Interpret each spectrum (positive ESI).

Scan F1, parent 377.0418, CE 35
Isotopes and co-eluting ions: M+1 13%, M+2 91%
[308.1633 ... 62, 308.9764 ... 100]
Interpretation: Likely inorganic or metal-containing ion. A better scan would help confirm this. Estimated probability 0.78. Eluted at 53.9 min.

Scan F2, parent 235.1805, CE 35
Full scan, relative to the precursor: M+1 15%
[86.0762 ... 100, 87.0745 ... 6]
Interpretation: Best ion formula, uncertain: C14H23N2O+. Some main peaks are unassigned, so the spectrum may be mixed. Eluted at 53.9 min.

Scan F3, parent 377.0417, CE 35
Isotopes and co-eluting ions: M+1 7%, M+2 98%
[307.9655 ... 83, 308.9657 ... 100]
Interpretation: Likely inorganic or metal-containing ion. A better scan would help confirm this. Estimated probability 0.78. Eluted at 53.9 min.

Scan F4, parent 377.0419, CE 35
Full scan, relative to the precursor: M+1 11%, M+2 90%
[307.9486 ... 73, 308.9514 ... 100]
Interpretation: Likely inorganic or metal-containing ion. A better scan would help confirm this. Estimated probability 0.78. Eluted at 54.0 min.

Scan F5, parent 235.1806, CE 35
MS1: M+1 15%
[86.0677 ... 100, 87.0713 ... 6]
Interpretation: Best ion formula, uncertain: C14H23N2O+. Some main peaks are unassigned, so the spectrum may be mixed. Eluted at 54.0 min.

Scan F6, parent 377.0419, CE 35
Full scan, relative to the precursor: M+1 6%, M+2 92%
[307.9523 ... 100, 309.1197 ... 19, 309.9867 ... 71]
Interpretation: Likely inorganic or metal-containing ion. A better scan would help confirm this. Estimated probability 0.78. Eluted at 54.0 min.

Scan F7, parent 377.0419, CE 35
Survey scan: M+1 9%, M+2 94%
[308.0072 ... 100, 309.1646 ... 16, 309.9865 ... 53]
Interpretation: Likely inorganic or metal-containing ion. A better scan would help confirm this. Estimated probability 0.78. Eluted at 54.0 min.

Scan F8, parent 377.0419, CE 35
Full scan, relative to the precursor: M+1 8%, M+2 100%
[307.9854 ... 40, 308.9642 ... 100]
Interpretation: Likely inorganic or metal-containing ion. A better scan would help confirm this. Estimated probability 0.78. Eluted at 54.1 min.

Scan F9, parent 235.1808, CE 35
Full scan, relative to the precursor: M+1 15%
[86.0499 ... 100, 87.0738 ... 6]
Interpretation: Best ion formula, uncertain: C14H23N2O+. Some main peaks are unassigned, so the spectrum may be mixed. Eluted at 54.1 min.

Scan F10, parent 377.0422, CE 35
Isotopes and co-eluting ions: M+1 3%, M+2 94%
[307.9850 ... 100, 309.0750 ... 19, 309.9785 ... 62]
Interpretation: Likely inorganic or metal-containing ion. A better scan would help confirm this. Estimated probability 0.78. Eluted at 54.1 min.

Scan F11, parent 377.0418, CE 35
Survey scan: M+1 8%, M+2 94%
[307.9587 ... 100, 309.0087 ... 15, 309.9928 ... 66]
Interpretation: Likely inorganic or metal-containing ion. A better scan would help confirm this. Estimated probability 0.78. Eluted at 54.1 min.

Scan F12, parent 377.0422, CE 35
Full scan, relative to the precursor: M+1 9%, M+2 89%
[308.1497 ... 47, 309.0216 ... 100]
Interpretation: Likely inorganic or metal-containing ion. A better scan would help confirm this. Estimated probability 0.78. Eluted at 54.2 min.

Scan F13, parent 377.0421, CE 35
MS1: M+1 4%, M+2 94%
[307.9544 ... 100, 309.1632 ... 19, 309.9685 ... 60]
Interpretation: Likely inorganic or metal-containing ion. A better scan would help confirm this. Estimated probability 0.78. Eluted at 54.2 min.

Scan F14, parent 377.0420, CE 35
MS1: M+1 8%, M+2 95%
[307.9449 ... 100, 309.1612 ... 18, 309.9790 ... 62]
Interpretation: Likely inorganic or metal-containing ion. Estimated probability 0.80. Eluted at 54.2 min.

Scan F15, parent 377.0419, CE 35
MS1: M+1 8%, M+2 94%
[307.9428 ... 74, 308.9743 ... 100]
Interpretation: Likely inorganic or metal-containing ion. A better scan would help confirm this. Estimated probability 0.78. Eluted at 54.2 min.

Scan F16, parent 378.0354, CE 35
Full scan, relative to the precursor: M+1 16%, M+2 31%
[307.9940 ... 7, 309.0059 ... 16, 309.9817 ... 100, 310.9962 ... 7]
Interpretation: Likely inorganic or metal-containing ion. A better scan would help confirm this. Estimated probability 0.78. Eluted at 54.3 min.

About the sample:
Listed for the study as a whole: Jatropha curcas, blank sample
Acquired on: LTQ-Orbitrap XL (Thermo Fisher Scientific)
Sample metadata: organism: Jatropha curcas; isolate: KDRI2022_SE15_JC0002; tissue: fruit
Data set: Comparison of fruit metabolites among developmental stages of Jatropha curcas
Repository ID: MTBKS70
